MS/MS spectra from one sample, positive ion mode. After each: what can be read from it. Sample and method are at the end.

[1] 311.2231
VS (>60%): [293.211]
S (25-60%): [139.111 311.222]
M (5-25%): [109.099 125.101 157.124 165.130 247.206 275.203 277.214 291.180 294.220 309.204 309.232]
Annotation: Ion formula probably C18H31O4+. Eluted at 6.2 min.

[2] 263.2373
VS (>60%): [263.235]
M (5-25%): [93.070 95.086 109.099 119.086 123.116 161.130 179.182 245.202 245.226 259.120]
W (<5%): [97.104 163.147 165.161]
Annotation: Composition C18H31O+; not identified further. Eluted at 6.2 min.

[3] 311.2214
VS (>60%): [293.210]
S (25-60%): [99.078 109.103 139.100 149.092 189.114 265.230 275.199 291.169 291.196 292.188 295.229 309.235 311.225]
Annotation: Ion formula probably C18H31O4+. Much of the strong signal is not assigned to this ion. Eluted at 6.2 min.

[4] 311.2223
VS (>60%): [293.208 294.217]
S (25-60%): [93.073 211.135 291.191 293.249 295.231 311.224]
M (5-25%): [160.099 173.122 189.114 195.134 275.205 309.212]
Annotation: Ion formula probably C18H31O4+. A better scan would help confirm this. Much of the strong signal is not assigned to this ion. Eluted at 6.2 min.

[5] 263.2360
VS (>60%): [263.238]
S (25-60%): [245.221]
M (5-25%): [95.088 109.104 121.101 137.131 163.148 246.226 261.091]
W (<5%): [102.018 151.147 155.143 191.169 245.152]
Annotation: Ion formula probably C18H31O+. Eluted at 6.3 min.

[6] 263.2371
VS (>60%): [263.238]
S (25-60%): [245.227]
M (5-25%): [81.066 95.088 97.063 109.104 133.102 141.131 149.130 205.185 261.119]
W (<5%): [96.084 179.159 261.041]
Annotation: Ion formula probably C18H31O+. Eluted at 6.3 min.

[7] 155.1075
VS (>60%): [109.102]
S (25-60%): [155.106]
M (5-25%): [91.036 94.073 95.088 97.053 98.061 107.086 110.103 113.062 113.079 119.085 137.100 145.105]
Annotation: Likely formula C9H14O2 ([M+H]+, ion C9H15O2+). A better scan would help confirm this. Eluted at 6.3 min.
Candidates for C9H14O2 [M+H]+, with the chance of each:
- 4-methyl-2-propan-2-yl-2,3-dihydropyran-6-one, CC1=CC(=O)OC(C(C)C)C1, p=0.34
- 2-nonen-4-olide, CCCCCC1C=CC(=O)O1, p=0.14
- 2-butan-2-yl-2,3-dihydropyran-6-one, CCC(C)C1CC=CC(=O)O1, p=0.03
- 2-butyl-3-methyl-2H-furan-5-one, CCCCC1OC(=O)C=C1C, p=0.03
- 2-(3-methylcyclohexen-1-yl)acetic acid, CC1C=C(CC(=O)O)CCC1, p=0.03
- not listed, p=0.43
Peak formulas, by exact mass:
- 155.106: precursor
- 119.085: C9H11+
- 109.102: C8H13+
- 107.086: C8H11+

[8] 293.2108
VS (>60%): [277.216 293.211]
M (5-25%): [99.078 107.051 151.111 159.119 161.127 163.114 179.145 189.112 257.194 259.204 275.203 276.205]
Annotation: Composition C18H29O3+; not identified further. Eluted at 6.3 min.

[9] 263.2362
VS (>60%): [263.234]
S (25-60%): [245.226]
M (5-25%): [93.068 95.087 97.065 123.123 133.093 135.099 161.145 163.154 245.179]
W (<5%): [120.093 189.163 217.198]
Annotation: Precursor loses H2O to 245.226. Ranked ion formulas (unconfirmed): C18H31O+, score 0.91. If C18H31O+: assigned ions: 245.226 C18H29+, 189.163 C14H21+, 97.065 C6H9O+, 95.087 C7H11+, 93.068 C7H9+. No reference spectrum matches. Eluted at 6.4 min.

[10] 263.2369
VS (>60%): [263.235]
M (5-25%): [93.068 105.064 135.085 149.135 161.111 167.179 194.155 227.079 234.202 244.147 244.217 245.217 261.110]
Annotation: Composition C18H31O+; not identified further. A better scan would help confirm this. Eluted at 6.4 min.

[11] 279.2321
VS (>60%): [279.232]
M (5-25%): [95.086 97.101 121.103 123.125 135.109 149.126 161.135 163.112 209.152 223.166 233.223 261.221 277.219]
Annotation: Composition C18H31O2+; not identified further. Eluted at 6.5 min.

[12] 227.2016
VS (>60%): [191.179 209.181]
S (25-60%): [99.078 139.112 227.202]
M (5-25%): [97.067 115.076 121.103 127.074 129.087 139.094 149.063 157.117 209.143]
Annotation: Ion formula probably C14H27O2+. Eluted at 6.5 min.

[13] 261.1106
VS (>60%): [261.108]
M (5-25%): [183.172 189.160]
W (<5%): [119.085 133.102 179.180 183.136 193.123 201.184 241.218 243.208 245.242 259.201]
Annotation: Ion formula probably C13H18NaO4+. Another ion of the same compound would help confirm this. Eluted at 6.5 min.

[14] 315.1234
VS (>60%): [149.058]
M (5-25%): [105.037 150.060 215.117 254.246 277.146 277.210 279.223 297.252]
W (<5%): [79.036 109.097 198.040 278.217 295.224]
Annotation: Tentatively Diethylene glycol dibenzoate, O=C(OCCOCCOC(=O)c1ccccc1)c1ccccc1 or a related isomer (C18H18O5, [M+H]+). Eluted at 6.6 min.
Candidates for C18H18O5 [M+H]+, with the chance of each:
- Diethylene glycol dibenzoate, O=C(OCCOCCOC(=O)c1ccccc1)c1ccccc1, p=0.43
- not listed, p=0.57
Peak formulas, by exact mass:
- 149.058: C9H9O2+

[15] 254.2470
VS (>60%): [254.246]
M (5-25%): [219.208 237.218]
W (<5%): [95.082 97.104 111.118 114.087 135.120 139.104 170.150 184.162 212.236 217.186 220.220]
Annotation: Ion formula probably C16H32NO+. Eluted at 6.6 min.

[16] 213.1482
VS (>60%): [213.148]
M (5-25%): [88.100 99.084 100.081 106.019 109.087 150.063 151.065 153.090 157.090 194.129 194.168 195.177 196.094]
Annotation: Ion formula probably C12H21O3+. A better scan would help confirm this. Eluted at 6.6 min.

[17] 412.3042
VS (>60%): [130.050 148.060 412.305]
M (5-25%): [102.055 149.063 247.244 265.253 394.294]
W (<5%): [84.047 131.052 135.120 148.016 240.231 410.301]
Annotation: A weak lead: FA 18:1 amide of glutamic acid, C23H41NO5, [M+H]+. Eluted at 6.6 min.
Peak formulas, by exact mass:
- 412.305: precursor
- 394.294: C23H40NO4+
- 265.253: C18H33O+
- 247.244: C18H31+
- 148.060: C5H10NO4+
- 130.050: C5H8NO3+
- 102.055: C4H8NO2+

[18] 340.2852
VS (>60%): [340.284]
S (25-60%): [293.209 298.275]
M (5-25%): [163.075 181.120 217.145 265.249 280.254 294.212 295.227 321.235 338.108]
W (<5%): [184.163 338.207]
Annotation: Ion formula probably C20H38NO3+. A better scan would help confirm this. Eluted at 6.8 min.

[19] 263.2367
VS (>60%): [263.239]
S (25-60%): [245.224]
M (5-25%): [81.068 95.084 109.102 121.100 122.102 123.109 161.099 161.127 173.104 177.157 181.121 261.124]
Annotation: Composition C18H31O+; not identified further. A better scan would help confirm this. Eluted at 6.8 min.

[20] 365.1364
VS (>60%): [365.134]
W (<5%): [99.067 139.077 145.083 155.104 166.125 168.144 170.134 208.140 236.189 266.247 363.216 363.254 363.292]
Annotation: Ion formula probably C20H22NaO5+. Another ion of the same compound would help confirm this. Eluted at 6.8 min.

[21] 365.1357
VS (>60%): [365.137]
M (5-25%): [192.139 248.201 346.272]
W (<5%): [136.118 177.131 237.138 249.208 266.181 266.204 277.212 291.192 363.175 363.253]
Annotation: Ion formula probably C20H22NaO5+. Another ion of the same compound would help confirm this. Eluted at 6.8 min.

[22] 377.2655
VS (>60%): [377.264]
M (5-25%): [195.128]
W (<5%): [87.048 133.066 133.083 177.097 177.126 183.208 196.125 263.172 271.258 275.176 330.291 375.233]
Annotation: Ion formula probably C21H38NaO4+. Another ion of the same compound would help confirm this. Eluted at 6.9 min.

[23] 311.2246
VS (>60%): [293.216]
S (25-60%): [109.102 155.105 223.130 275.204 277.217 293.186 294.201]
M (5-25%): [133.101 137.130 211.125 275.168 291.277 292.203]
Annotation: Ion formula probably C18H31O4+. A better scan would help confirm this. Eluted at 6.9 min.

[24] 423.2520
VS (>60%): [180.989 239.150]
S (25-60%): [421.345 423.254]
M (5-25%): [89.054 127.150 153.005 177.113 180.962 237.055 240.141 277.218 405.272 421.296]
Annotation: Ion formula probably C20H40O7P+. A better scan would help confirm this. Eluted at 6.9 min.

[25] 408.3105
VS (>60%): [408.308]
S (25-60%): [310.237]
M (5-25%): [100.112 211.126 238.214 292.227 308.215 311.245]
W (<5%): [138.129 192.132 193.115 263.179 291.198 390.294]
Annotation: By mass alone: 138.129 C9H16N+, 100.112 C6H14N+. No formula scored well. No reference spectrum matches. Eluted at 6.9 min.

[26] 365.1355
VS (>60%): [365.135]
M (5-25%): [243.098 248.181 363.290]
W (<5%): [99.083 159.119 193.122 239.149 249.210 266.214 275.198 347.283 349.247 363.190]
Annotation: Composition C20H22NaO5+; not identified further. Another ion of the same compound would help confirm this. Eluted at 6.9 min.

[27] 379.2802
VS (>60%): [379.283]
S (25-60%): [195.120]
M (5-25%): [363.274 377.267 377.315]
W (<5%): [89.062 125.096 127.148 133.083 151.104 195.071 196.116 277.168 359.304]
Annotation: Ion formula probably C21H40NaO4+. Another ion of the same compound would help confirm this. Eluted at 6.9 min.

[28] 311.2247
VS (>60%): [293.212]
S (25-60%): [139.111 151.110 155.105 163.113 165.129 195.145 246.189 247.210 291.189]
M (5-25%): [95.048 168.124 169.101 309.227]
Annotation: Precursor loses CH2O2 + H2O to 247.210. No formula scored well. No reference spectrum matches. Eluted at 6.9 min.

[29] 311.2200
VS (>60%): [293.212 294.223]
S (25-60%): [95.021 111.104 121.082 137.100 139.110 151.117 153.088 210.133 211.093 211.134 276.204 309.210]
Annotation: Ion formula probably C18H31O4+. A better scan would help confirm this. Eluted at 6.9 min.

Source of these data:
Organism or sample type: Homo sapiens
Instrument: maXis
Preparation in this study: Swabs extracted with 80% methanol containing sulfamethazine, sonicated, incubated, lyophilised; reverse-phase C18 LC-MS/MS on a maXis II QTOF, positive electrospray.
Treatment: decomposition of donor body outdoors
Clinical group: deceased
Extract: 80% methanol
Method: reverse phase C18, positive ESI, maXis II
Material: skin swab
Title: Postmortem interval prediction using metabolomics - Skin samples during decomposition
